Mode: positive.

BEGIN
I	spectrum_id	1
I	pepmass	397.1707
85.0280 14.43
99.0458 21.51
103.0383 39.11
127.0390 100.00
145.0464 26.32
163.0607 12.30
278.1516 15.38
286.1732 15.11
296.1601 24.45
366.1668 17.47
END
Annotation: Tentative composition C16H29O11+. This ion alone may not settle the call. Retention time: 118 s.
Assigned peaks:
- 85.0280 = C4H5O2+
- 103.0383 = C4H7O3+
- 127.0390 = C6H7O3+
- 163.0607 = C6H11O5+

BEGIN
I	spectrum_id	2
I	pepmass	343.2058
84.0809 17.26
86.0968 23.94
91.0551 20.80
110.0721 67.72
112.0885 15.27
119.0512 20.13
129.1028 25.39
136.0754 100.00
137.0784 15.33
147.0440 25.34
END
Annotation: Low-mass fragments fit 86.0968 C5H12N+, 84.0809 C5H10N+. Retention time: 119 s.

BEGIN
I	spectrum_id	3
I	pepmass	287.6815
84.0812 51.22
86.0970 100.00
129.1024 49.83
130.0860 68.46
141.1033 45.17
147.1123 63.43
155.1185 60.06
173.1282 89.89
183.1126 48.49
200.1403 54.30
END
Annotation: Low-mass fragments fit 86.0970 C5H12N+, 84.0812 C5H10N+. Retention time: 124 s.

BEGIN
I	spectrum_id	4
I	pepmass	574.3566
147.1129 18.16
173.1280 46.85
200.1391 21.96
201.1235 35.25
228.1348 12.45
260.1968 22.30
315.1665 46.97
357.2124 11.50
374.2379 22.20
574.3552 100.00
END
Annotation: Not annotated. Retention time: 124 s.

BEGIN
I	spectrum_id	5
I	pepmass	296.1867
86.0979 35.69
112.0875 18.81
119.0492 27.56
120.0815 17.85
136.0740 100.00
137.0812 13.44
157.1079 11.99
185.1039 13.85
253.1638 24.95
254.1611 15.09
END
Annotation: Tentative formulas, best first: C16H26NO4+, score 0.26. Low-mass fragments fit 86.0979 C5H12N+. Retention time: 128 s.

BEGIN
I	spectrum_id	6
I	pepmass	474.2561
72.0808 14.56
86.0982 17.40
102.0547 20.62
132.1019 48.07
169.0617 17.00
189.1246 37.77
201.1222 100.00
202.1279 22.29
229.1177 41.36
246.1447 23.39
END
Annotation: Likely formula C20H35N5O8 ([M+H]+, ion C20H36N5O8+). A better scan would help confirm this. Retention time: 132 s.
Assigned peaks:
- 72.0808 = C4H10N+
- 102.0547 = C4H8NO2+
- 132.1019 = C6H14NO2+
- 169.0617 = C7H9N2O3+
- 189.1246 = C8H17N2O3+
- 201.1222 = C9H17N2O3+
- 229.1177 = C10H17N2O4+
- 246.1447 = C10H20N3O4+
Candidates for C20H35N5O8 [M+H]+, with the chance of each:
- 0.09 CC(C)CC(NC(=O)C(CCC(=O)O)NC(=O)C(CC(N)=O)NC(=O)C(N)C(C)C)C(=O)O (in silico)
- 0.03 CCC(C)C(NC(=O)C(CCC(=O)O)NC(=O)C(CC(N)=O)NC(=O)C(N)C(C)C)C(=O)O (in silico)
- 0.88 none of these

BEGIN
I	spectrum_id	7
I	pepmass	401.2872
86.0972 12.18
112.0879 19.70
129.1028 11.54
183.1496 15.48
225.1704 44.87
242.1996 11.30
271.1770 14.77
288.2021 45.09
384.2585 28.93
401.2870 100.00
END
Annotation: [M+H]+ of C18H36N6O4; a weak lead is Arg-Ile-Ile, CCC(C)C(NC(=O)C(NC(=O)C(N)CCCN=C(N)N)C(C)CC)C(=O)O or something close to it. Likely class: Polypeptides. Retention time: 137 s.
Assigned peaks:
- 86.0972 = C5H12N+
- 183.1496 = C10H19N2O+
- 225.1704 = C11H21N4O+
- 242.1996 = C11H24N5O+
- 288.2021 = C12H26N5O3+
- 384.2585 = C18H34N5O4+
- 401.2870 = precursor
Candidates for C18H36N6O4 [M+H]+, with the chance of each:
- 0.11 Arg-Ile-Ile, CCC(C)C(NC(=O)C(NC(=O)C(N)CCCN=C(N)N)C(C)CC)C(=O)O
- 0.89 none of these

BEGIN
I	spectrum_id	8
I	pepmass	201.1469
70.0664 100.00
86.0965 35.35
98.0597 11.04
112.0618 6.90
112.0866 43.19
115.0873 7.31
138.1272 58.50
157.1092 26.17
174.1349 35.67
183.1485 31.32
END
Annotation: Mass differences fit HCN to 174.1349. Retention time: 140 s.

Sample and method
Source given for the study: food metagenome
Mass spectrometer: maXis
Preparation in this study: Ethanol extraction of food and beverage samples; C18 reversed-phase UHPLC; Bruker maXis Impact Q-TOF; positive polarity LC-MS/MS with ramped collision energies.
Run details: method: C18 RP-UHPLC, Bruker maXis Impact Q-TOF, positive mode LC-MS/MS; extract: ethanol; material: food and beverage
Study: Global Foodomics dataset 3500
